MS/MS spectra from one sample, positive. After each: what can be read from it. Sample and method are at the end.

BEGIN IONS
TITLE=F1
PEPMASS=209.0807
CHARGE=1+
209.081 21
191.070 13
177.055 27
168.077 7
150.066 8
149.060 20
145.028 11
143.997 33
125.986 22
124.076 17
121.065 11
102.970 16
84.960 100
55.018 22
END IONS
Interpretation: Neutral losses: H2O to 191.070, CH4O to 177.055, C2H4O2 to 149.060. Ion formula C11H13O4+; adduct and structure open. This scan alone may not settle the call. Much of the strong signal is not assigned to this ion. Retention time: 159 s.

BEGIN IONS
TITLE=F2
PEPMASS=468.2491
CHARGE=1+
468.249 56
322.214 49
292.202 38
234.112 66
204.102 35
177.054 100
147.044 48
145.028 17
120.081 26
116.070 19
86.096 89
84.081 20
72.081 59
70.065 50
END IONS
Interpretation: Peaks explained: 177.054 C10H9O3+, 86.096 C5H12N+. Tentatively COc1cc(C=CC(=O)N(CCCCN)CCCNC(=O)C=Cc2ccc(O)cc2)ccc1O or a related isomer (C26H33N3O5, [M+H]+). Class: Cinnamic acids and derivatives. (p = 0.52). Retention time: 150 s.
Possible structures for C26H33N3O5 [M+H]+ (probability): COc1cc(C=CC(=O)N(CCCCN)CCCNC(=O)C=Cc2ccc(O)cc2)ccc1O (0.08); COc1cc(C=CC(=O)NCCCCNCCCNC(=O)C=Cc2ccc(O)cc2)ccc1O (0.07); COc1cc(C=CC(=O)NCCCN(CCCCN)C(=O)C=Cc2ccc(O)cc2)ccc1O (0.06); COc1cc(C=CC(=O)NCCCNCCCCNC(=O)C=Cc2ccc(O)cc2)ccc1O (0.06); none of these (0.73)

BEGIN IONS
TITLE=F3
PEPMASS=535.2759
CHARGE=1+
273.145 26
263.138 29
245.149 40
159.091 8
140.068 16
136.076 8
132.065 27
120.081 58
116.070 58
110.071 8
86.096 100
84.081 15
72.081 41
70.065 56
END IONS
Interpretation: Ion C26H39N4O8+, likely [M+H]+ of C26H38N4O8; structure open. This scan alone may not settle the call. (p = 0.88). Retention time: 156 s.

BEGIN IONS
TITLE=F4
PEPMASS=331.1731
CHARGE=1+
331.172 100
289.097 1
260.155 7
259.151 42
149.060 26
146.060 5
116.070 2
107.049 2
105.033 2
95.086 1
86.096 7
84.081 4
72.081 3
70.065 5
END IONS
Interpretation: Small ions: 86.096 C5H12N+, 84.081 C5H10N+, 72.081 C4H10N+, 70.065 C4H8N+. No confident formula. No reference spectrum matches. Retention time: 158 s.

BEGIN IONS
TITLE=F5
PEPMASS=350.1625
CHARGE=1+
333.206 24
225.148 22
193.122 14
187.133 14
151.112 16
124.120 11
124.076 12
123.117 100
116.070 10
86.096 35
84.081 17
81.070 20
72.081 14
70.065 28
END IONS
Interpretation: Small ions: 123.117 C9H15+, 116.070 C5H10NO2+, 86.096 C5H12N+, 84.081 C5H10N+, 81.070 C6H9+, 72.081 C4H10N+, 70.065 C4H8N+. Candidate ion formulas, none certain: C15H28NO6S+ (score 0.34, explains 87%). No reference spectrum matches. Retention time: 159 s.

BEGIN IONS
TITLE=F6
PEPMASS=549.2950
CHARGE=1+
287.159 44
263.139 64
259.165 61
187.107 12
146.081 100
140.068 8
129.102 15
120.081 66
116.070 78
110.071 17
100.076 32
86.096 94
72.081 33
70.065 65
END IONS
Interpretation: Peaks explained: 146.081 C6H12NO3+, 86.096 C5H12N+. Ion C27H41N4O8+, likely [M+H]+ of C27H40N4O8; structure open. (p = 0.72). Retention time: 158 s.

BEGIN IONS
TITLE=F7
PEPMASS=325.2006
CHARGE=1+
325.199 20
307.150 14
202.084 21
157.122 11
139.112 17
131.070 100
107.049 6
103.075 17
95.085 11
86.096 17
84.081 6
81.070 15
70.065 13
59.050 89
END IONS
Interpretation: Small ions: 95.085 C7H11+, 86.096 C5H12N+, 84.081 C5H10N+, 81.070 C6H9+, 70.065 C4H8N+, 59.050 C3H7O+. No confident formula. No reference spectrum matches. Retention time: 160 s.

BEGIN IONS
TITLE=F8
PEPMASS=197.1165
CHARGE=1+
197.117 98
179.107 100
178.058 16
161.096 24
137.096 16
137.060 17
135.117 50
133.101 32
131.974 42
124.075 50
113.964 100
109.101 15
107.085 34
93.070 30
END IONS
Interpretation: Neutral losses: H2O to 179.107, 2 H2O to 161.096, C2H4O2 to 137.096, CH2O2 + H2O to 133.101. Assigned ions: 179.107 C11H15O2+, 161.096 C11H13O+, 135.117 C10H15+, 133.101 C10H13+, 107.085 C8H11+, 93.070 C7H9+. Tentatively Loliolide, CC1(C)CC(O)CC2(C)OC(=O)C=C12 or a related isomer (C11H16O3, [M+H]+). (p = 0.52). Retention time: 151 s.
Possible structures for C11H16O3 [M+H]+ (probability): Loliolide, CC1(C)CC(O)CC2(C)OC(=O)C=C12 (0.29); 9-ethyl-9-hydroxy-4-oxatricyclo[5.2.1.02,6]decan-3-one, CCC1(O)CC2CC1C1C(=O)OCC21 (0.06); 9-ethyl-8-hydroxy-4-oxatricyclo[5.2.1.02,6]decan-3-one, CCC1C(O)C2CC1C1C(=O)OCC21 (0.05); 8-ethyl-9-hydroxy-4-oxatricyclo[5.2.1.02,6]decan-3-one, CCC1C(O)C2CC1C1COC(=O)C21 (0.05); 8-hydroxy-5,5-dimethyl-4-oxatricyclo[5.2.1.02,6]decan-3-one, CC1(C)OC(=O)C2C3CC(O)C(C3)C21 (0.05); none of these (0.50)

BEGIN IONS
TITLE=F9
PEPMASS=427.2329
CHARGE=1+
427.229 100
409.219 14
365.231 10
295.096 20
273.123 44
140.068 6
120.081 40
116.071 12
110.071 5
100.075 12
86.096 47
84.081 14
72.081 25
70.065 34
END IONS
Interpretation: Candidate ion formulas, none certain: C23H31N4O4+ (score 0.53, explains 86%). The first would be C23H30N4O4 as [M+H]+. Assuming C23H31N4O4+: fragment formulas: 273.123 C15H17N2O3+, 120.081 C8H10N+, 86.096 C5H12N+. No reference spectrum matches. Retention time: 154 s.

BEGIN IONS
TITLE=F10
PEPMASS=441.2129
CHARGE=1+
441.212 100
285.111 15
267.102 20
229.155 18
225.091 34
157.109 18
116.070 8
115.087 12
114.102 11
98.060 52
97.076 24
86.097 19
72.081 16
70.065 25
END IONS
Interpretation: Main product ions: 267.102 C17H15O3+, 225.091 C15H13O2+, 98.060 C5H8NO+, 97.076 C5H9N2+, 86.097 C5H12N+, 70.065 C4H8N+. Ion C23H29N4O5+, likely [M+H]+ of C23H28N4O5; structure open. (p = 0.76). Retention time: 151 s.
Possible structures for C23H28N4O5 [M+H]+ (probability): N=C(N)NCCCCNC(=O)C1c2cc(CCC(=O)O)ccc2OC1c1ccc(O)cc1 (in silico) (0.13); N=C(N)NCCCCNC(=O)C1C(c2ccc(O)cc2)C(C(=O)O)C1c1ccc(O)cc1 (in silico) (0.03); none of these (0.84)

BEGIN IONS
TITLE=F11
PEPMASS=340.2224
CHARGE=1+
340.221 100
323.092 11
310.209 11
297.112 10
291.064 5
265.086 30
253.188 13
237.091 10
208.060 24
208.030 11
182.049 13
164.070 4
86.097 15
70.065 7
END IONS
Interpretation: Small ions: 86.097 C5H12N+, 70.065 C4H8N+. No confident formula. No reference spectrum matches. Retention time: 152 s.

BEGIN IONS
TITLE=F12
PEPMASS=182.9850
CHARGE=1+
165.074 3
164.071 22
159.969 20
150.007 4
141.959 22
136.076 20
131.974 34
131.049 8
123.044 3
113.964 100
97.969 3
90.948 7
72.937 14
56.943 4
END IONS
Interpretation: Reads as inorganic or metal-containing ion. (p = 0.80). Retention time: 154 s.

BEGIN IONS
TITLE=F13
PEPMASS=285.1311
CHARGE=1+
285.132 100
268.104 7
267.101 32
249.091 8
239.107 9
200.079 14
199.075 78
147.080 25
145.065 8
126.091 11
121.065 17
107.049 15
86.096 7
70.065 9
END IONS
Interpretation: Probably not a sample metabolite as such: calcium adduct ion, CaC12H25N2OS+. (p = 0.51). Retention time: 155 s.

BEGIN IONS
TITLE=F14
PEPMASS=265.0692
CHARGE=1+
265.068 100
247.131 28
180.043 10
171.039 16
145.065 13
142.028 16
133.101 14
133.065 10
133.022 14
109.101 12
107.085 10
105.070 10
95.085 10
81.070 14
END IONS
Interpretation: Ion formula C12H10N4NaO2+; adduct and structure open. Another ion of the same compound would help confirm this. Retention time: 161 s.

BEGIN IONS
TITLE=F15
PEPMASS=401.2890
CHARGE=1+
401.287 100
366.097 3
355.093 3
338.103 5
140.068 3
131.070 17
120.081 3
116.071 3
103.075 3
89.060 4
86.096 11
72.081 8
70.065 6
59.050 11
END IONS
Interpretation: Small ions: 120.081 C8H10N+, 116.071 C5H10NO2+, 89.060 C4H9O2+, 86.096 C5H12N+, 72.081 C4H10N+, 70.065 C4H8N+, 59.050 C3H7O+. No confident formula. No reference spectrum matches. Retention time: 157 s.

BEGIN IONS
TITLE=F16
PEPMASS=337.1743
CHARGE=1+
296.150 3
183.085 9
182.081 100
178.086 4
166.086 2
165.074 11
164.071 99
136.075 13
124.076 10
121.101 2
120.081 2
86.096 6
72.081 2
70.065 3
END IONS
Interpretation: Ion C17H25N2O5+, likely [M+H]+ of C17H24N2O5; structure open. This scan alone may not settle the call. (p = 0.77). Retention time: 158 s.

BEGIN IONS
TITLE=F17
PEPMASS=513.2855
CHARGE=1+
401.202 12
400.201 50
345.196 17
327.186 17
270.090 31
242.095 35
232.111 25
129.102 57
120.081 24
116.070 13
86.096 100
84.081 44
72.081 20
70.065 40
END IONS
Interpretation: Small ions: 120.081 C8H10N+, 116.070 C5H10NO2+, 86.096 C5H12N+, 84.081 C5H10N+, 72.081 C4H10N+, 70.065 C4H8N+. No confident formula. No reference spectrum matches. Retention time: 153 s.

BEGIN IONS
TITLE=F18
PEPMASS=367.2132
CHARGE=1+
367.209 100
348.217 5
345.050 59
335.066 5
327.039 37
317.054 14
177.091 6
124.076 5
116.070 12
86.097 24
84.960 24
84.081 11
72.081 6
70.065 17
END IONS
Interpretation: Small ions: 116.070 C5H10NO2+, 86.097 C5H12N+, 84.081 C5H10N+, 72.081 C4H10N+, 70.065 C4H8N+. No confident formula. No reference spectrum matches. Retention time: 160 s.

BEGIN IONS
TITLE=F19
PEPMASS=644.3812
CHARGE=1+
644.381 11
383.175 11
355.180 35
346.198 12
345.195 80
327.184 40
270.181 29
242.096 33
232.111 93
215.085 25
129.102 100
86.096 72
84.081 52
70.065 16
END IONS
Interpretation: Small ions: 86.096 C5H12N+, 84.081 C5H10N+, 70.065 C4H8N+. No confident formula. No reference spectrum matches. Retention time: 153 s.

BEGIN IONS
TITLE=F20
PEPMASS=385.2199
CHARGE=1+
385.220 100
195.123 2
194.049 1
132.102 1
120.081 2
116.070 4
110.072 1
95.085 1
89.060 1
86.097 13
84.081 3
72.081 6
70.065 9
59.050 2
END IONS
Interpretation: Small ions: 120.081 C8H10N+, 116.070 C5H10NO2+, 95.085 C7H11+, 86.097 C5H12N+, 84.081 C5H10N+, 72.081 C4H10N+, 70.065 C4H8N+, 59.050 C3H7O+. No confident formula. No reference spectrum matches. Retention time: 153 s.

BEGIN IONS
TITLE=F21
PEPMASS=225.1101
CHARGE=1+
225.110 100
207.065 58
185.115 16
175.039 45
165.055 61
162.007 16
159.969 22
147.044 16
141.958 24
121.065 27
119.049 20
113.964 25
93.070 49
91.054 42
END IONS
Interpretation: Tentative composition C10H18NaO4+. This spectrum alone may not be enough to confirm it. Retention time: 150 s.

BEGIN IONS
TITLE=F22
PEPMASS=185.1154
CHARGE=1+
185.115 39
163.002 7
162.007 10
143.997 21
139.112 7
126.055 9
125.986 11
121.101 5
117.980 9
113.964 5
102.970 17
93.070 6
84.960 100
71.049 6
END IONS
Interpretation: Tentative composition C10H17O3+. This scan alone may not settle the call. Much of the strong signal is not assigned to this ion. Retention time: 151 s.

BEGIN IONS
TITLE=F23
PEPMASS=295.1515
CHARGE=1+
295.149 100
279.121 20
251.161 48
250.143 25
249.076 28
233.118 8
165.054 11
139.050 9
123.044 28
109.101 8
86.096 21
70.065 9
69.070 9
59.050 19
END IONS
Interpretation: Neutral losses: CO2 to 251.161. Small ions: 109.101 C8H13+, 86.096 C5H12N+, 70.065 C4H8N+, 69.070 C5H9+, 59.050 C3H7O+. No confident formula. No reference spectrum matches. Retention time: 157 s.

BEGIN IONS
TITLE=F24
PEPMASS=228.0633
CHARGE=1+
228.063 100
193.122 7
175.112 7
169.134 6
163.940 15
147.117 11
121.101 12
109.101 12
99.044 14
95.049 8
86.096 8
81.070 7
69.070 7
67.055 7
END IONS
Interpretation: Probably not a sample metabolite as such: iron adduct ion, FeC4H18N3O4+. This scan alone may not settle the call. (p = 0.75). Retention time: 161 s.

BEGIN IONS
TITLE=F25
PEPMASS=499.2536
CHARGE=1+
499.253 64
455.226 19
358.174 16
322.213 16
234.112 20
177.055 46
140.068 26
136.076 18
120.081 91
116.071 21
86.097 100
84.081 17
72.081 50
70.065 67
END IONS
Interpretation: Ion C24H36N4NaO6+, likely [M+Na]+ of C24H36N4O6; structure open. This scan alone may not settle the call. (p = 0.87). Retention time: 154 s.
Possible structures for C24H36N4O6 [M+Na]+ (probability): CCC(C)C(N)C(=O)NC(C(=O)NC(Cc1ccccc1)C(=O)N1CCCC1C(=O)O)C(C)O (in silico) (0.08); CCC(C)C(NC(=O)C(N)C(C)O)C(=O)NC(Cc1ccccc1)C(=O)N1CCCC1C(=O)O (in silico) (0.03); none of these (0.89)

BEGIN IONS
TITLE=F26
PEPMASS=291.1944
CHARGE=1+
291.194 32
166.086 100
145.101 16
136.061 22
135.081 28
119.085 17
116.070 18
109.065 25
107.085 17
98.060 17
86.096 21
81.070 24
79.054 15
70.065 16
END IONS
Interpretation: Small ions: 145.101 C11H13+, 119.085 C9H11+, 107.085 C8H11+, 86.096 C5H12N+, 81.070 C6H9+, 79.054 C6H7+, 70.065 C4H8N+. No confident formula. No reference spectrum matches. Retention time: 151 s.

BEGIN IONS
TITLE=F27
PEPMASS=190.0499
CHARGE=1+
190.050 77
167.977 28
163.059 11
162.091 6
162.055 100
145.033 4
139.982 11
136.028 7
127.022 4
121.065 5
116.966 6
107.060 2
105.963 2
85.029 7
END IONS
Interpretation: Neutral losses: CO to 162.055. [M+H]+ of C10H7NO3, probably Kynurenic acid, O=C(O)c1cc(=O)c2ccccc2[nH]1. Class: Quinolines and derivatives. This scan alone may not settle the call. (p = 0.72). Retention time: 158 s.
Possible structures for C10H7NO3 [M+H]+ (probability): Kynurenic acid, O=C(O)c1cc(=O)c2ccccc2[nH]1 (0.72); none of these (0.28)

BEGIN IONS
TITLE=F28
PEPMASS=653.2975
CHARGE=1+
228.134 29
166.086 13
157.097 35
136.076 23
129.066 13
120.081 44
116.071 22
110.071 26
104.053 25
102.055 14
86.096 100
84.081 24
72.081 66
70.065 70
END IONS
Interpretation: Small ions: 120.081 C8H10N+, 116.071 C5H10NO2+, 102.055 C4H8NO2+, 86.096 C5H12N+, 84.081 C5H10N+, 72.081 C4H10N+, 70.065 C4H8N+. No confident formula. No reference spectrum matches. Retention time: 151 s.

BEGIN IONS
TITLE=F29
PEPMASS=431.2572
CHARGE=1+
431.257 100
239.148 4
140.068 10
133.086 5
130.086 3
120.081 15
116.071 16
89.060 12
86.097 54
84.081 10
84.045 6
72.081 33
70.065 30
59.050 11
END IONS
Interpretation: Small ions: 120.081 C8H10N+, 116.071 C5H10NO2+, 89.060 C4H9O2+, 86.097 C5H12N+, 84.081 C5H10N+, 72.081 C4H10N+, 70.065 C4H8N+, 59.050 C3H7O+. Candidate ion formulas, none certain: C21H39N2O5S+ (score 0.41, explains 86%). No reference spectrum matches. Retention time: 160 s.

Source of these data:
Sample origin: Mus musculus
MS platform: Q Exactive
Material: feces
Method: C18 UHPLC, Q Exactive, positive mode
Strain: C57BL/6N
Title: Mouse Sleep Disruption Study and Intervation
Tags: Sleep Disruption
